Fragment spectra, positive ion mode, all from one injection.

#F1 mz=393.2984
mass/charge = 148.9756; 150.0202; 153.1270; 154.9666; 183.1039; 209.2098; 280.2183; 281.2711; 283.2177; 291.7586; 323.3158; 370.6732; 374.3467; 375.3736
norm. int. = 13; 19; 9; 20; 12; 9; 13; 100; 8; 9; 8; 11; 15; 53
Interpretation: Composition C22H42NaO4+; not identified further. Another ion of the same compound would help confirm this. Some main peaks are unassigned, so the spectrum may be mixed. Eluted at 728 s.

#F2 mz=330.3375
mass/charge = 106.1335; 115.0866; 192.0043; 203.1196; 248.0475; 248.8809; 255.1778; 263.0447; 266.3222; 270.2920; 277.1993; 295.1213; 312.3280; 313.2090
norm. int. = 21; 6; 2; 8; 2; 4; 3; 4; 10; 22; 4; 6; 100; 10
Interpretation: Tentative composition C20H44NO2+. Eluted at 730 s.

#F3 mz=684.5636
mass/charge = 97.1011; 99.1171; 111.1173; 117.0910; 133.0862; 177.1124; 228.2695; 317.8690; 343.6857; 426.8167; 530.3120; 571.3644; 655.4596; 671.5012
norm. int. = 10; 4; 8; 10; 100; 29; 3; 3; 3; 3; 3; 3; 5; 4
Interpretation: [M+NH4]+ of C36H74O10; a weak lead is CCCCCCCCCCCCCCCCCCOCCOCCOCCOCCOCCOCCOCCOCCOCCO or something close to it. Eluted at 745 s.
Structure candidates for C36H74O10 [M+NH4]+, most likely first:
- CCCCCCCCCCCCCCCCCCOCCOCCOCCOCCOCCOCCOCCOCCOCCO: 0.61
- not listed: 0.39
Peak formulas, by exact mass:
- 97.1011 = C7H13+
- 111.1173 = C8H15+
- 117.0910 = C6H13O2+

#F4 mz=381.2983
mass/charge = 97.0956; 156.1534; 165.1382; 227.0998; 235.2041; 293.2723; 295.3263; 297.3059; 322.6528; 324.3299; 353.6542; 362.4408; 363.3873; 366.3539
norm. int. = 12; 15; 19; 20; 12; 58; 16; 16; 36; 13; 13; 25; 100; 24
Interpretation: Tentative composition C21H42NaO4+. Another ion of the same compound would help confirm this. Some main peaks are unassigned, so the spectrum may be mixed. Eluted at 715 s.

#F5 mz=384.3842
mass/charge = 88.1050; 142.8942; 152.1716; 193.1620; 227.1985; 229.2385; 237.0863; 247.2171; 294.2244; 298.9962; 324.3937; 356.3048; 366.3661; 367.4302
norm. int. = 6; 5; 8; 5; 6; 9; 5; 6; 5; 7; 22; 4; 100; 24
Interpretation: Tentative composition C24H50NO2+. Some main peaks are unassigned, so the spectrum may be mixed. Eluted at 724 s.

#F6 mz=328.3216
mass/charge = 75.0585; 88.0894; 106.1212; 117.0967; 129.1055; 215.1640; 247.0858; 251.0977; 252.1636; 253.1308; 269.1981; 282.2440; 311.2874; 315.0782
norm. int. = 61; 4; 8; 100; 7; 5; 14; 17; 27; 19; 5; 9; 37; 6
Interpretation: Composition C20H42NO2+; not identified further. Some main peaks are unassigned, so the spectrum may be mixed. Eluted at 729 s.

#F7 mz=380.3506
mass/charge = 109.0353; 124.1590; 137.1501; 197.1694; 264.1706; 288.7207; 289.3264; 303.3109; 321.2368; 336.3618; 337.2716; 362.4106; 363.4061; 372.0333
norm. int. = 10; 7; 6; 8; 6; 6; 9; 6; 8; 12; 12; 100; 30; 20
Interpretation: Tentative composition C22H47NNaO2+. Another ion of the same compound would help confirm this. Some main peaks are unassigned, so the spectrum may be mixed. Eluted at 745 s.

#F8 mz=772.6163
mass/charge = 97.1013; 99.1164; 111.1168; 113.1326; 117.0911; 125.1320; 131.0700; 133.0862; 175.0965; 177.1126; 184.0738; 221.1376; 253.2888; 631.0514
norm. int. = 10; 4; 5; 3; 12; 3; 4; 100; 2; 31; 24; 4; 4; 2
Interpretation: [M+NH4]+ of C40H82O12; a weak lead is CCCCCCCCCCCCCCCCCCOCCOCCOCCOCCOCCOCCOCCOCCOCCOCCOCCO or something close to it. Eluted at 721 s.
Structure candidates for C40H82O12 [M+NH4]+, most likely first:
- CCCCCCCCCCCCCCCCCCOCCOCCOCCOCCOCCOCCOCCOCCOCCOCCOCCO: 0.60
- not listed: 0.40
Peak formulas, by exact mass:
- 97.1013 = C7H13+
- 99.1164 = C7H15+
- 111.1168 = C8H15+
- 117.0911 = C6H13O2+
- 133.0862 = C6H13O3+
- 177.1126 = C8H17O4+
- 184.0738 = C9H12O4+•
- 253.2888 = C18H37+

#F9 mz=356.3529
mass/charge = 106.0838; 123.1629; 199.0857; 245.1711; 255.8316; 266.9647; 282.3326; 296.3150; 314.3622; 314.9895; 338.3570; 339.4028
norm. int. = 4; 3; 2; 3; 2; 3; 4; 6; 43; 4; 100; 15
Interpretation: Tentative composition C22H46NO2+. Some main peaks are unassigned, so the spectrum may be mixed. Eluted at 750 s.

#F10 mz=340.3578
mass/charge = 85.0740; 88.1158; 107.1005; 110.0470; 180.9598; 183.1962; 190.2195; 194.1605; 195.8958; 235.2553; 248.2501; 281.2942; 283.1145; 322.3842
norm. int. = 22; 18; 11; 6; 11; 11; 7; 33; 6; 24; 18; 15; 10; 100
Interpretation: Tentative composition C22H46NO+. This scan alone may not settle the call. Some main peaks are unassigned, so the spectrum may be mixed. Eluted at 703 s.

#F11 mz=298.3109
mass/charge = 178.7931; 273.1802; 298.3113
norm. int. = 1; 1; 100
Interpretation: Tentative composition C19H40NO+. This scan alone may not settle the call. Eluted at 738 s.

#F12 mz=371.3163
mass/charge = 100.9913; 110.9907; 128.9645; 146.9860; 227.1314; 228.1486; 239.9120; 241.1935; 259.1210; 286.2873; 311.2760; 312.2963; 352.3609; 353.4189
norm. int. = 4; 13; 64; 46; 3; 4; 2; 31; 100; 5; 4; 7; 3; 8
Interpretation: Composition C22H43O4+; not identified further. This scan alone may not settle the call. Some main peaks are unassigned, so the spectrum may be mixed. Eluted at 736 s.

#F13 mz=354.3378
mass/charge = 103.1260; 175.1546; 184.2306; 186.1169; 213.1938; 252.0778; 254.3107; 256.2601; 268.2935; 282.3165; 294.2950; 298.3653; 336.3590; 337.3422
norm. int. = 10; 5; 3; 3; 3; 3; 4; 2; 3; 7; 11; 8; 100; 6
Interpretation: Tentative composition C22H44NO2+. This scan alone may not settle the call. Some main peaks are unassigned, so the spectrum may be mixed. Eluted at 731 s.

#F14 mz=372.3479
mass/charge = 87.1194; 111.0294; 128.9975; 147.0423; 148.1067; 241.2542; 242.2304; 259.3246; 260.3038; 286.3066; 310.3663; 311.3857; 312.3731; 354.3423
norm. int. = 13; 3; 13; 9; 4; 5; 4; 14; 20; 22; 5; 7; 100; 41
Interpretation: Tentative composition C22H46NO3+. Some main peaks are unassigned, so the spectrum may be mixed. Eluted at 735 s.

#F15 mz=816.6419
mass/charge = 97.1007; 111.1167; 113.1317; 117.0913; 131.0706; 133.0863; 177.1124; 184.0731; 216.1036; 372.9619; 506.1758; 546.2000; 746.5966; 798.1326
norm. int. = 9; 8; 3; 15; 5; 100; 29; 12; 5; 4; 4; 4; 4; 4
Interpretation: Likely formula C42H86O13 ([M+NH4]+, ion C42H90NO13+). Class: Organooxygen compounds. Eluted at 708 s.
Structure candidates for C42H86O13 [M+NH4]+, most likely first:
- CCCCCCCCCCCCCCCCCCOCCOCCOCCOCCOCCOCCOCCOCCOCCOCCOCCOCCO: 0.49
- not listed: 0.51
Peak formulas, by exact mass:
- 97.1007 = C7H13+
- 111.1167 = C8H15+
- 117.0913 = C6H13O2+
- 131.0706 = C6H11O3+
- 133.0863 = C6H13O3+
- 177.1124 = C8H17O4+
- 184.0731 = C9H12O4+•

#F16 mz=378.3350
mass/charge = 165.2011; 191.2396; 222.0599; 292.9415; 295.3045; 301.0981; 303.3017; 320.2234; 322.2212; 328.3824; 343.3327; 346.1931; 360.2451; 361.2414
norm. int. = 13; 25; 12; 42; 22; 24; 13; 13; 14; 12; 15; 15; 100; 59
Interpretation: Tentative composition C22H45NNaO2+. Another ion of the same compound would help confirm this. Some main peaks are unassigned, so the spectrum may be mixed. Eluted at 718 s.

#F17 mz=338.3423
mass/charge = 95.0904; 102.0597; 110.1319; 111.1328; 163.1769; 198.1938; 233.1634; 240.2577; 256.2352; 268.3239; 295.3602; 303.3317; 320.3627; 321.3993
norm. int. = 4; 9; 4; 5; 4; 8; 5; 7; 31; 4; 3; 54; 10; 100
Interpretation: Composition C22H44NO+; not identified further. This scan alone may not settle the call. Some main peaks are unassigned, so the spectrum may be mixed. Eluted at 738 s.

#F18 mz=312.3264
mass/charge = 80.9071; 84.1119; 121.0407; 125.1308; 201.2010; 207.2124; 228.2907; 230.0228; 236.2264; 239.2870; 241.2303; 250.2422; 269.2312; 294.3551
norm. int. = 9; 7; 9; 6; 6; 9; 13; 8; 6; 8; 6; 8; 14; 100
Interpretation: Tentative composition C20H42NO+. This scan alone may not settle the call. Some main peaks are unassigned, so the spectrum may be mixed. Eluted at 709 s.

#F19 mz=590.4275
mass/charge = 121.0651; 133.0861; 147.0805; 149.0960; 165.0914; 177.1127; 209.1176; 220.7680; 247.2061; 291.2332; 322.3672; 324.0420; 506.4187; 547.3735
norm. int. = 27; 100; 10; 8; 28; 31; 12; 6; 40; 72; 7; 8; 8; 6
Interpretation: [M+NH4]+ of C31H56O9; a weak lead is CCCCCCCCCc1ccc(OCCOCCOCCOCCOCCOCCOCCOCCO)cc1 or something close to it. Eluted at 748 s.
Structure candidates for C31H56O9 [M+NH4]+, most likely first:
- CCCCCCCCCc1ccc(OCCOCCOCCOCCOCCOCCOCCOCCO)cc1: 0.33
- CCC(C)CCC(CC)c1ccc(OCCOCCOCCOCCOCCOCCOCCOCCO)cc1: 0.04
- CCCCCCC(C)(C)c1ccc(OCCOCCOCCOCCOCCOCCOCCOCCO)cc1: 0.04
- CCCCC(CCCC)c1ccc(OCCOCCOCCOCCOCCOCCOCCOCCO)cc1: 0.03
- not listed: 0.56
Peak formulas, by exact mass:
- 121.0651 = C8H9O+
- 147.0805 = C10H11O+
- 149.0960 = C10H13O+
- 165.0914 = C10H13O2+
- 209.1176 = C12H17O3+
- 247.2061 = C17H27O+
- 291.2332 = C19H31O2+

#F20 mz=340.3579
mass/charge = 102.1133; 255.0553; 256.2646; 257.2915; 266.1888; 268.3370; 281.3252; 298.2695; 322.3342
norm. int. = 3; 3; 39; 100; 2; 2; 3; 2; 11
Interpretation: Tentative composition C22H46NO+. This scan alone may not settle the call. Some main peaks are unassigned, so the spectrum may be mixed. Eluted at 753 s.

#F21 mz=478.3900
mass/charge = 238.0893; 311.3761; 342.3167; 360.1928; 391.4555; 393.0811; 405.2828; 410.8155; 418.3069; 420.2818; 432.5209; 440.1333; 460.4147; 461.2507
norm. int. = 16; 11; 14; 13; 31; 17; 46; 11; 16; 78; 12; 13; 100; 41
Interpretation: Tentative composition C29H52NO4+. Some main peaks are unassigned, so the spectrum may be mixed. Eluted at 713 s.

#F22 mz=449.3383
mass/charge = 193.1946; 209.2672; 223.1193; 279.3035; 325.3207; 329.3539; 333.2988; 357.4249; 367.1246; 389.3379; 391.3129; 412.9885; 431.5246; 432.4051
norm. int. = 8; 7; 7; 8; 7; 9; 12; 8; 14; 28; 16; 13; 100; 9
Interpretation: Tentative composition C26H45N2O4+. This scan alone may not settle the call. Some main peaks are unassigned, so the spectrum may be mixed. Eluted at 712 s.

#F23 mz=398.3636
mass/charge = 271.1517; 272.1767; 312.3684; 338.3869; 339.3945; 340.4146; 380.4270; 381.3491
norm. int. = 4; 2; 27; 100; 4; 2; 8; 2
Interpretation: Tentative composition C24H48NO3+. This scan alone may not settle the call. Some main peaks are unassigned, so the spectrum may be mixed. Eluted at 723 s.

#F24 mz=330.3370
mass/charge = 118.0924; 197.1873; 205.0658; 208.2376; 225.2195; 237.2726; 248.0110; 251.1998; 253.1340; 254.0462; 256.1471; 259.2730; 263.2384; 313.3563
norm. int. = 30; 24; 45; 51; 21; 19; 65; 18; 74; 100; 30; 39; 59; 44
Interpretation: Tentative composition C20H44NO2+. Some main peaks are unassigned, so the spectrum may be mixed. Eluted at 701 s.

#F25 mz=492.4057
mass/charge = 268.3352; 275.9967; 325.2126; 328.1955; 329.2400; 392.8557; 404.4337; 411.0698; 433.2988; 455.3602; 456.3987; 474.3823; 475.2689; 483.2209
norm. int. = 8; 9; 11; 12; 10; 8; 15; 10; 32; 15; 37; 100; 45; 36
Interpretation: Tentative composition C30H54NO4+. This scan alone may not settle the call. Some main peaks are unassigned, so the spectrum may be mixed. Eluted at 719 s.

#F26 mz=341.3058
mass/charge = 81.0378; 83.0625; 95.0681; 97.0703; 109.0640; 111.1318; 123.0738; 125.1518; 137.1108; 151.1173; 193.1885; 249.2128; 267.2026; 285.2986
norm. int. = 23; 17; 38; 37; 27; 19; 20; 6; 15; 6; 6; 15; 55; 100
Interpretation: Tentative composition C21H41O3+. This scan alone may not settle the call. Some main peaks are unassigned, so the spectrum may be mixed. Eluted at 716 s.

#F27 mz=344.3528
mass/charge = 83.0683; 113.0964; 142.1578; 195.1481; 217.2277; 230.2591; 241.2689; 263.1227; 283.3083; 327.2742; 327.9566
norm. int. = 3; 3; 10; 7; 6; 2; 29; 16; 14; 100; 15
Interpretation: Tentative composition C21H46NO2+. Some main peaks are unassigned, so the spectrum may be mixed. Eluted at 703 s.

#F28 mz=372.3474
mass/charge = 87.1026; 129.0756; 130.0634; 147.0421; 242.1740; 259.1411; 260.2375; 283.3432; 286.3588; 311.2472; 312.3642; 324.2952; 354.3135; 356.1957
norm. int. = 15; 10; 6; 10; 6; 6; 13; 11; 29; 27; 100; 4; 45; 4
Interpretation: Tentative composition C22H46NO3+. Eluted at 702 s.

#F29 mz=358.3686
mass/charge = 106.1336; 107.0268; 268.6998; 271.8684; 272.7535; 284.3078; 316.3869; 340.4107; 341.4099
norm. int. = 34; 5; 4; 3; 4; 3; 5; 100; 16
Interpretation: Tentative composition C22H48NO2+. Some main peaks are unassigned, so the spectrum may be mixed. Eluted at 747 s.

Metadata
Organism: Homo sapiens
Acquired on: LTQ Orbitrap Velos
Preparation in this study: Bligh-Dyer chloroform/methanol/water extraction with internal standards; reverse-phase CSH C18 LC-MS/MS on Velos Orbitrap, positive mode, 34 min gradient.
Material: cells
Time: 48 h
Strain: HEK293T
Treatment: viral protein orf9b plasmid
Title: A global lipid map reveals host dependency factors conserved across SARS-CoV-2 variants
